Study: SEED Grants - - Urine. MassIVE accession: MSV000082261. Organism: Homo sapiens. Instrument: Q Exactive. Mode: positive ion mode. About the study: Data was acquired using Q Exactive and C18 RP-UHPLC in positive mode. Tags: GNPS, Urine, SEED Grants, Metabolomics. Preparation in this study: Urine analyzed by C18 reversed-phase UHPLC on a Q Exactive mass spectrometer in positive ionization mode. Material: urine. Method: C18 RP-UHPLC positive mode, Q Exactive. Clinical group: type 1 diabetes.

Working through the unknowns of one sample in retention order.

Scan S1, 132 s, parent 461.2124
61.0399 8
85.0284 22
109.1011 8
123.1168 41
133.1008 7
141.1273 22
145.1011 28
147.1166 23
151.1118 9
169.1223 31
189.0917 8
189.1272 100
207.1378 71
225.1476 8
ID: Fragments with one fitting formula: 169.1223 C10H17O2+, 145.1011 C11H13+, 123.1168 C9H15+. Formula candidates: C20H33N2O10+ 0.49. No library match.

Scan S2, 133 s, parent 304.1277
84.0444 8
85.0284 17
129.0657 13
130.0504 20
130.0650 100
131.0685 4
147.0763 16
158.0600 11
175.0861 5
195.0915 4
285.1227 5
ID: Likely indol-3-ylacetylglutamine, NC(=O)CCC(NC(=O)Cc1c[nH]c2ccccc12)C(=O)O (C15H17N3O4, [M+H]+). Class: Carboxylic acids and derivatives. (p = 0.71).
Ranked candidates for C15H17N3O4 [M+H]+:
- indol-3-ylacetylglutamine, NC(=O)CCC(NC(=O)Cc1c[nH]c2ccccc12)C(=O)O (0.71)
- other (0.29)

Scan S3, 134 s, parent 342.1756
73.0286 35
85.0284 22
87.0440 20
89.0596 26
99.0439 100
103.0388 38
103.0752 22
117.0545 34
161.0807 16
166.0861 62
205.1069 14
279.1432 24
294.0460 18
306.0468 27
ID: Formula candidates: C13H28NO9+ 0.68. Under C13H28NO9+: peaks explained: 166.0861 C9H12NO2+, 99.0439 C5H7O2+. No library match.

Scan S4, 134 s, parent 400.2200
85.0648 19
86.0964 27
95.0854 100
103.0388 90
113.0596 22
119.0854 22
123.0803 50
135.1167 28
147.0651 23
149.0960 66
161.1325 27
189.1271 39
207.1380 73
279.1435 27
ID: Fragments with one fitting formula: 149.0960 C10H13O+, 103.0388 C4H7O3+, 95.0854 C7H11+. No confident formula. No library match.

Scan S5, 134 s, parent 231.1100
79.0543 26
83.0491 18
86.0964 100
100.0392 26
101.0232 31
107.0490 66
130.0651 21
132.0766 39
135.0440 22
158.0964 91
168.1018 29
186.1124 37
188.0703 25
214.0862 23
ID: Assigned ions: 158.0964 C11H12N+, 107.0490 C7H7O+, 79.0543 C6H7+. Ion formula probably C13H15N2O2+. (p = 0.90)

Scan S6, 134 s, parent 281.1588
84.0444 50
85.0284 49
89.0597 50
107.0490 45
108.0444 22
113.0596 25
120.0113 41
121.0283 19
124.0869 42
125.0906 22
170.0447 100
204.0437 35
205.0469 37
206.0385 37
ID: Fragments with one fitting formula: 89.0597 C4H9O2+, 85.0284 C4H5O2+, 84.0444 C4H6NO+. Often a marker: 89.0597 (polyethylene glycol unit), 84.0444 (glutamate or glutamine fragment); isomers are possible. No confident formula. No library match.

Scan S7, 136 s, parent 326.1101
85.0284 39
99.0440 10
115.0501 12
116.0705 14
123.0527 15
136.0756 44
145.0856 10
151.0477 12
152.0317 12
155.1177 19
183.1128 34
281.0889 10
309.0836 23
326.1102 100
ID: Precursor loses NH3 to 309.0836, CH3NO to 281.0889. Fragment formulas: 136.0756 C8H10NO+, 85.0284 C4H5O2+. Ion formula probably C15H17N3NaO4+. (p = 0.56).
Ranked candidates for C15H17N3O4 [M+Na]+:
- indol-3-ylacetylglutamine, NC(=O)CCC(NC(=O)Cc1c[nH]c2ccccc12)C(=O)O (0.35)
- other (0.65)

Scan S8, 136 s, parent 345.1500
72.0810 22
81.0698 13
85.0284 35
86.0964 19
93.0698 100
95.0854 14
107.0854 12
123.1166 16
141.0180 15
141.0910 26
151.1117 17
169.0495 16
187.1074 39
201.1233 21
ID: Fragments with one fitting formula: 141.0910 C8H13O2+, 93.0698 C7H9+, 85.0284 C4H5O2+. No confident formula. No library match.

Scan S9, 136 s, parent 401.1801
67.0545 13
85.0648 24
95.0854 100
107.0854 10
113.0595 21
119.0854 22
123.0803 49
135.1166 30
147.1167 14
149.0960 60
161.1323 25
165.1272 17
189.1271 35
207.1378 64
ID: Fragments: 207.1378 C13H19O2+, 95.0854 C7H11+. Likely formula C19H28O9 ([M+H]+, ion C19H29O9+). (p = 0.85)

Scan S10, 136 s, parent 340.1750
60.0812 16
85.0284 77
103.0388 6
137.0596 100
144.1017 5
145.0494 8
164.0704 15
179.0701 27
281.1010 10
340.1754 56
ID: Assigned ions: 179.0701 C10H11O3+, 137.0596 C8H9O2+, 85.0284 C4H5O2+, 60.0812 C3H10N+. Likely formula C17H25NO6 ([M+H]+, ion C17H26NO6+). Class: Fatty Acyls. (p = 0.87).
Ranked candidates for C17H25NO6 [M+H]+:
- COc1cc(CCC(=O)OC(CC(=O)[O-])C[N+](C)(C)C)ccc1O (in silico) (0.16)
- other (0.84)

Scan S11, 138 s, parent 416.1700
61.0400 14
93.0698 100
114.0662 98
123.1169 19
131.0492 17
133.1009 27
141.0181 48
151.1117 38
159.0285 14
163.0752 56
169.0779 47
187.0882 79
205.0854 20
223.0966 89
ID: Fragments with one fitting formula: 151.1117 C10H15O+, 133.1009 C10H13+, 93.0698 C7H9+. No confident formula. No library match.

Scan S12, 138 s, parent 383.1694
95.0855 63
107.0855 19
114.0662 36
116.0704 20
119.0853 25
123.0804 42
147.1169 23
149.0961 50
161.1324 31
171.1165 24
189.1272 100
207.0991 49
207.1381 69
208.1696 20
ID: Precursor loses C6H8O6 to 207.1381. Fragment formulas: 207.1381 C13H19O2+, 189.1272 C13H17O+. Likely formula C19H26O8 ([M+H]+, ion C19H27O8+). (p = 0.82)

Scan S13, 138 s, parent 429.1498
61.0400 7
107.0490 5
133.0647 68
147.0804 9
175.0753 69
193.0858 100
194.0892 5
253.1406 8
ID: Formula candidates: C18H25N2O10+ 0.68. The first would be C18H24N2O10 as [M+H]+. Under C18H25N2O10+: main product ions: 193.0858 C11H13O3+, 175.0753 C11H11O2+, 147.0804 C10H11O+, 133.0647 C9H9O+. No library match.

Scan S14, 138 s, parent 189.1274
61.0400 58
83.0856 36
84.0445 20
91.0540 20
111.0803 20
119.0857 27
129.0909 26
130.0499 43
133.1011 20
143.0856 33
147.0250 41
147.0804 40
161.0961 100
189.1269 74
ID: Precursor loses C2H4 to 161.0961, C3H6 to 147.0804, C2H6O to 143.0856, C6H6 to 111.0803. Fragments with one fitting formula: 143.0856 C11H11+, 119.0857 C9H11+, 83.0856 C6H11+. No confident formula. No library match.

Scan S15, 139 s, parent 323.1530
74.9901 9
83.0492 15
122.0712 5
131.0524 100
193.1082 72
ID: Formula candidates: C15H23N4O2S+ 0.61. The first would be C15H22N4O2S as [M+H]+. Under C15H23N4O2S+: assigned ions: 193.1082 C9H13N4O+, 131.0524 C6H11OS+, 83.0492 C5H7O+, 74.9901 C2H3OS+. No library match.

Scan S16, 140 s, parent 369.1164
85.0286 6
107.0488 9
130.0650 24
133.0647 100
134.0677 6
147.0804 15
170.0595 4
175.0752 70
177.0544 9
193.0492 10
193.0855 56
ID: Precursor loses C6H8O6 to 193.0855. Ion formula probably C17H21O9+. A better scan would help confirm this. (p = 0.88).
Ranked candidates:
- 5-(3'-hydroxyphenyl)-gamma-valerolactone-3'-O-glucuronide, O=C1CCC(Cc2cccc(OC3OC(C(=O)O)C(O)C(O)C3O)c2)O1 as [M+H]+ (0.15)
- 5-(4'-hydroxyphenyl)-gamma-valerolactone 4'-glucuronide, O=C1CCC(Cc2ccc(OC3OC(C(=O)O)C(O)C(O)C3O)cc2)O1 as [M+H]+ (0.07)
- O=C(CCC(O)Cc1cccc(O)c1)OC1OC(C(=O)O)C(O)C(O)C1O as [M+H-H2O]+ (0.03)
- other (0.75)

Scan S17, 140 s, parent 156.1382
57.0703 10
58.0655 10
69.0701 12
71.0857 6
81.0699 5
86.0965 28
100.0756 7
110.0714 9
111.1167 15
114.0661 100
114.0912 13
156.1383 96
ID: Precursor loses C3H6 to 114.0912, CH3NO to 111.1167. Peaks explained: 114.0912 C6H12NO+, 111.1167 C8H15+, 86.0965 C5H12N+, 69.0701 C5H9+, 58.0655 C3H8N+, 57.0703 C4H9+. Composition C9H18NO+; not identified further.

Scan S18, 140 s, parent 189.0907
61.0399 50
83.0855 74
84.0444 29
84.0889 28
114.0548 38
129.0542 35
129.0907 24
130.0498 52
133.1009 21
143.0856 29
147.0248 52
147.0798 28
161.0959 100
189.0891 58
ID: Precursor loses CO to 161.0959, C2H2O to 147.0798, CH2O2 to 143.0856. Fragments with one fitting formula: 143.0856 C11H11+, 133.1009 C10H13+, 83.0855 C6H11+. No confident formula. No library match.

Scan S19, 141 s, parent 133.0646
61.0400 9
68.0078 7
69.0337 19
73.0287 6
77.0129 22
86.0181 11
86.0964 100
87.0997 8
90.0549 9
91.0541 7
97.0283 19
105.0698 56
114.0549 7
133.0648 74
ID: Precursor loses CO to 105.0698. Fragments with one fitting formula: 105.0698 C8H9+, 86.0964 C5H12N+, 69.0337 C4H5O+. Often a marker: 86.0964 (leucine or isoleucine immonium); isomers are possible. No confident formula. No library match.

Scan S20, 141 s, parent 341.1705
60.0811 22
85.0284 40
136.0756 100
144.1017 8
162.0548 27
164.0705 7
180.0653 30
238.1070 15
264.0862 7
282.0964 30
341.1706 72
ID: Precursor loses C3H9N to 282.0964. Fragment formulas: 136.0756 C8H10NO+, 85.0284 C4H5O2+. Ion formula probably C16H25N2O6+. (p = 0.66)

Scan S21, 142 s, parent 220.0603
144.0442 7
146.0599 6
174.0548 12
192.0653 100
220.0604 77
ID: Precursor loses CO to 192.0653, CH2O2 to 174.0548. Peaks explained: 192.0653 C10H10NO3+, 174.0548 C10H8NO2+, 146.0599 C9H8NO+, 144.0442 C9H6NO+. [M+H]+ of C11H9NO4; best candidate, uncertain: 4-hydroxy-8-methoxyquinoline-2-carboxylic acid, COc1cccc2c(O)cc(C(=O)O)nc12. Class: Quinolines and derivatives. (p = 0.55).
Ranked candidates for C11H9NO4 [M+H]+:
- 4-hydroxy-8-methoxyquinoline-2-carboxylic acid, COc1cccc2c(O)cc(C(=O)O)nc12 (0.55)
- other (0.45)

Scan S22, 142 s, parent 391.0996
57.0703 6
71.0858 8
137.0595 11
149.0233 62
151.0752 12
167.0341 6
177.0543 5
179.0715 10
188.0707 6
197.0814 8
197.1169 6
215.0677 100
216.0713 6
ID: Precursor loses C6H8O6 to 215.0677. Assigned ions: 215.0677 C11H12NaO3+, 151.0752 C9H11O2+, 149.0233 C8H5O3+, 137.0595 C8H9O2+. Likely formula C17H20O9 ([M+Na]+, ion C17H20NaO9+). (p = 0.75)

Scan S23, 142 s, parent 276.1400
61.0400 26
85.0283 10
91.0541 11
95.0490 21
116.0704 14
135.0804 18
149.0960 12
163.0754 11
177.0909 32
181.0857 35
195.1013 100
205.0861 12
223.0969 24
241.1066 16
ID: Fragments with one fitting formula: 149.0960 C10H13O+, 135.0804 C9H11O+, 95.0490 C6H7O+. No confident formula. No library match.

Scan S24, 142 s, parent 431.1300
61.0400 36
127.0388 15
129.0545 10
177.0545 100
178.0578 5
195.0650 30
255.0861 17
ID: Fragments with one fitting formula: 129.0545 C6H9O3+, 127.0388 C6H7O3+. Formula candidates: C17H23N2O11+ 0.40. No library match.

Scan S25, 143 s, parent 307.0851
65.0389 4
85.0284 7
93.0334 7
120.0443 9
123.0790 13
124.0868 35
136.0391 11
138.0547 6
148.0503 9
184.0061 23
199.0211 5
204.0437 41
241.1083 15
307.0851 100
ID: Fragment formulas: 204.0437 C6H10N3O3S+, 184.0061 C7H6NO3S+, 124.0868 C6H10N3+. Likely Cc1cc(C)nc(NS(=O)(=O)c2ccc(NC=O)cc2)n1 (C13H14N4O3S, [M+H]+). Class: Benzene and substituted derivatives. (p = 0.71).
Ranked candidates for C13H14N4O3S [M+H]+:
- Cc1cc(C)nc(NS(=O)(=O)c2ccc(NC=O)cc2)n1 (0.71)
- other (0.29)

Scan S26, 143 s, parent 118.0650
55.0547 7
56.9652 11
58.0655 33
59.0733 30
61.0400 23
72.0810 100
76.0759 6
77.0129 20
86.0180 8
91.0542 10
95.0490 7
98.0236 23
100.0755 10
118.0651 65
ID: Precursor loses HCN to 91.0542. Ion formula probably C8H8N+.

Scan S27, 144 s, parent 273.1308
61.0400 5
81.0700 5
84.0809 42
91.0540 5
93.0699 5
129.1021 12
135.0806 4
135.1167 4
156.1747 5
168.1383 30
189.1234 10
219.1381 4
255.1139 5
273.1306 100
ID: Fragments with one fitting formula: 168.1383 C10H18NO+, 129.1021 C6H13N2O+, 84.0809 C5H10N+. Often a marker: 84.0809 (lysine or pipecolate immonium); isomers are possible. No confident formula. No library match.

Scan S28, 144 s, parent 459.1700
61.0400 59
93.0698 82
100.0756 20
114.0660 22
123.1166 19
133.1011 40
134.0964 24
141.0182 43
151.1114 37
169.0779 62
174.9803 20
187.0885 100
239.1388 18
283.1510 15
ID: Fragments with one fitting formula: 134.0964 C9H12N+, 133.1011 C10H13+, 93.0698 C7H9+. No confident formula. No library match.

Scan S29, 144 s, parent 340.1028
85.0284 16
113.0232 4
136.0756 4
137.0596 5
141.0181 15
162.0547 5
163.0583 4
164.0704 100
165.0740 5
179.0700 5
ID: Precursor loses C6H8O6 to 164.0704. Main product ions: 164.0704 C9H10NO2+, 141.0181 C6H5O4+, 85.0284 C4H5O2+. Likely formula C15H17NO8 ([M+H]+, ion C15H18NO8+). Class: Organooxygen compounds. (p = 0.75).
Ranked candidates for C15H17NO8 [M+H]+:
- C=CC(=O)Nc1ccc(OC2OC(C(=O)O)C(O)C(O)C2O)cc1 (0.05)
- 6-Hydroxy-5-methoxyindole glucuronide, COc1cc2cc[nH]c2cc1OC1OC(C(=O)O)C(O)C(O)C1O (0.05)
- 5-Hydroxy-6-methoxyindole glucuronide, COc1cc2[nH]ccc2cc1OC1OC(C(=O)O)C(O)C(O)C1O (0.04)
- other (0.86)
